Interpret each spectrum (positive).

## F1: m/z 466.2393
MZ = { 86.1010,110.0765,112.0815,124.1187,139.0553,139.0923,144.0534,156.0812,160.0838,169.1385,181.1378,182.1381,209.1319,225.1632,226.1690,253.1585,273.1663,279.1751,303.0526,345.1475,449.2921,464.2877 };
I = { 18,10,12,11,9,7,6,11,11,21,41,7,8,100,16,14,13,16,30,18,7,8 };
ann = ["","","","","","","","C11H10N+","","","","","","","","","","","","","",""]
Call: Likely formula C23H35N3O5S ([M+H]+, ion C23H36N3O5S+). Estimated probability 0.85. Eluted at 4.6 min.

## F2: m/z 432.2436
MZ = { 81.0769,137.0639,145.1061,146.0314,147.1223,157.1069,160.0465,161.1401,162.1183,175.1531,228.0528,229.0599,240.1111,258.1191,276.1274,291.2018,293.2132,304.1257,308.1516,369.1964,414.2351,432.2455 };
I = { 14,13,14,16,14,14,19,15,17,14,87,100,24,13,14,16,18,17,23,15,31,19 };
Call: Neutral losses: H2O to 414.2351. Small ions: 161.1401 C6H17N4O+. Formula: undetermined. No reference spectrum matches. Eluted at 4.6 min.

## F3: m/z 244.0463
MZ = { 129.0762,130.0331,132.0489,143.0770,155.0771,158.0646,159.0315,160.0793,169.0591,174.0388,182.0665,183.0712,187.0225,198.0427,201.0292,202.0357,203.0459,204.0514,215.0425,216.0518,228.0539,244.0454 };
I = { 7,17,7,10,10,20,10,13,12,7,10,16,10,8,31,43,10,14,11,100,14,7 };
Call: Neutral losses: CO to 216.0518, C2H2O to 202.0357. Tentative formulas, best first: C10H14NO2S2+, score 0.75. Top candidate: [M+H]+ of C10H13NO2S2. If C10H14NO2S2+: assigned ions: 216.0518 C9H14NOS2+, 202.0357 C8H12NOS2+, 198.0427 C9H12NS2+, 174.0388 C10H8NS+, 159.0315 C7H11S2+, 158.0646 C7H12NOS+, 132.0489 C5H10NOS+, 130.0331 C5H8NOS+. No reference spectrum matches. Eluted at 4.7 min.

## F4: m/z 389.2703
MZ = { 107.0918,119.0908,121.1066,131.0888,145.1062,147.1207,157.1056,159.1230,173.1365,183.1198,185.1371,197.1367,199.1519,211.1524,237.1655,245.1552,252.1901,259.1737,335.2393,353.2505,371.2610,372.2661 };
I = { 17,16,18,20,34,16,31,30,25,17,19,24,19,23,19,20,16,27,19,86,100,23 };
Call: Likely formula C24H36O4 ([M+H]+, ion C24H37O4+). Some main peaks are unassigned, so the spectrum may be mixed. Eluted at 4.7 min.

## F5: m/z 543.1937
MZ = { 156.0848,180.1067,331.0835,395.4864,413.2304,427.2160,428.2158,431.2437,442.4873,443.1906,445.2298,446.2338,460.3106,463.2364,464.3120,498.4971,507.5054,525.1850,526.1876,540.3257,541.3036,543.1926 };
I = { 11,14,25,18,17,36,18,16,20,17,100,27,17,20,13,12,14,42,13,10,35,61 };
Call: Neutral losses: H2O to 525.1850, SO3 to 463.2364. Formula: undetermined. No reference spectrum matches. Eluted at 4.7 min.

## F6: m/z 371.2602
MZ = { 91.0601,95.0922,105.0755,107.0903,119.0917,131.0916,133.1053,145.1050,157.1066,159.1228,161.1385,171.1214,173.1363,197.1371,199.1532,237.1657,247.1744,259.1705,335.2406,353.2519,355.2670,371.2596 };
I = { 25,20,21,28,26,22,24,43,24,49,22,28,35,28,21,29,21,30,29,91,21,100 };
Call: Ion formula C24H35O3+; adduct and structure open. Some main peaks are unassigned, so the spectrum may be mixed. Eluted at 4.7 min.

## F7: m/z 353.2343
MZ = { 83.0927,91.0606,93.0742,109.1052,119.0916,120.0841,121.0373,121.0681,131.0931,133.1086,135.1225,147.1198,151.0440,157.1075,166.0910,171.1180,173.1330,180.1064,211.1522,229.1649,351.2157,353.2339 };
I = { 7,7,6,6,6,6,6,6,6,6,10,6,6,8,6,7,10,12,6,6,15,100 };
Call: Ion formula C20H33O5+; adduct and structure open. This scan alone may not settle the call. Eluted at 4.7 min.

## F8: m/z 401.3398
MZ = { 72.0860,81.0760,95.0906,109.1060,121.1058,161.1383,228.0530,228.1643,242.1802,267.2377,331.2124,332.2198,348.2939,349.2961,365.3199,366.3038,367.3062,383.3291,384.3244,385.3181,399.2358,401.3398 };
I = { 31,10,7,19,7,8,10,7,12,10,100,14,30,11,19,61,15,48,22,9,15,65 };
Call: Tentative composition C22H45N2O4+. This scan alone may not settle the call. Eluted at 4.7 min.

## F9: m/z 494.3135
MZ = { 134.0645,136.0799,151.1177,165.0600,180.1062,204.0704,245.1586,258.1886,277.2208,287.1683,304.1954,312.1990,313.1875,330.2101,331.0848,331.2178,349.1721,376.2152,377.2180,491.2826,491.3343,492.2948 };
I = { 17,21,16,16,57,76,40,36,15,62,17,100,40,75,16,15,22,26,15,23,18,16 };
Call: Tentative composition C27H44NO7+. The call may need more than this one scan. Eluted at 4.7 min.

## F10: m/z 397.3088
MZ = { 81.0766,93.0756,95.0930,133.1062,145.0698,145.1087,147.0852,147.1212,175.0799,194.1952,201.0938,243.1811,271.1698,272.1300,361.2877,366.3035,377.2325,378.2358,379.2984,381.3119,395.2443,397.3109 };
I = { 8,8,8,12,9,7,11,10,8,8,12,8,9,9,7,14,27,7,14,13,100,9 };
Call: Tentative composition C27H41O2+. This scan alone may not settle the call. Some main peaks are unassigned, so the spectrum may be mixed. Eluted at 4.7 min.

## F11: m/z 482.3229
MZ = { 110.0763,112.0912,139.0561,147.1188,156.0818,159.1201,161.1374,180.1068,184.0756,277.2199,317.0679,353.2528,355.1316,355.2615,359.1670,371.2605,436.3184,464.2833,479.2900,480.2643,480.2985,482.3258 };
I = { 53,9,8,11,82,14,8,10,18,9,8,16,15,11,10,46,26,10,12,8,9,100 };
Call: Neutral losses: CH2O2 to 436.3184. Small ions: 156.0818 C11H10N+, 147.1188 C11H15+. Formula: undetermined. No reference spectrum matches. Eluted at 4.7 min.

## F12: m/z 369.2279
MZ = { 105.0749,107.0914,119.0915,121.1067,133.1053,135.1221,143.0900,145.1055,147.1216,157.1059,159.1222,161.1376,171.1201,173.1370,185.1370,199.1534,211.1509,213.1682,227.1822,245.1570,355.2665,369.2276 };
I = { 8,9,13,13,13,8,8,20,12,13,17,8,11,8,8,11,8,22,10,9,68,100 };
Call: Tentative composition C18H34NaO6+. This ion alone may not settle the call. Some main peaks are unassigned, so the spectrum may be mixed. Eluted at 4.8 min.

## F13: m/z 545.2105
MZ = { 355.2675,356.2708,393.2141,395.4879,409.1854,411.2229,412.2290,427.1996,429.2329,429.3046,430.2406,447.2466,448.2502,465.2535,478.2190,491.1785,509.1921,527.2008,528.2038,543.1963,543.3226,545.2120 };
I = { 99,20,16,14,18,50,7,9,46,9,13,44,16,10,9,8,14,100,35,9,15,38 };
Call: Neutral losses: H2O to 527.2008, 2 H2O to 509.1921. Formula: undetermined. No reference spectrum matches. Eluted at 4.8 min.

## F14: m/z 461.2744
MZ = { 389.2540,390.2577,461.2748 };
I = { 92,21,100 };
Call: Tentatively CCCCCCOCCOCCOCCOCCOCCOCCOCCC(=O)O or a related isomer (C21H42O9, [M+Na]+). Estimated probability 0.51. Eluted at 4.8 min.
Structure candidates for C21H42O9 [M+Na]+, most likely first: CCCCCCOCCOCCOCCOCCOCCOCCOCCC(=O)O: 38%; CC(O)COC(C)COC(C)COC(C)COC(C)COC(C)COCCC(=O)O: 17%; CC(O)COC(C)COC(C)COC(C)COC(C)COC(C)COC(C)C(=O)O (in silico): 3%; not listed: 42%

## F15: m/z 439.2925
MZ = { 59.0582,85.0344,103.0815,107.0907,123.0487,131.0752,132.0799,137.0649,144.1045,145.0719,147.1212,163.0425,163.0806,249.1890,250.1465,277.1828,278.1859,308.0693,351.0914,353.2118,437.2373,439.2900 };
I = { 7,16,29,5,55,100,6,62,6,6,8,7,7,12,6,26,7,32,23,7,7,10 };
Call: Tentative composition C21H43O9+. This ion alone may not settle the call. Some main peaks are unassigned, so the spectrum may be mixed. Eluted at 4.8 min.

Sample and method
Organism: Mus musculus
Acquired on: impact
Sample: treatment: Trypanosoma cruzi infection (CL+Luc); extract: 50% methanol; time: day 64 post-infection; latitude and longitude as deposited: 32.84 N, 117.26 W; infection phase: post; method: LC-MS C18 positive ESI, maXis Impact; material: feces; health: Chagas disease (infected)
Keywords: Chagas, fecal, Trypanosoma cruzi
Repository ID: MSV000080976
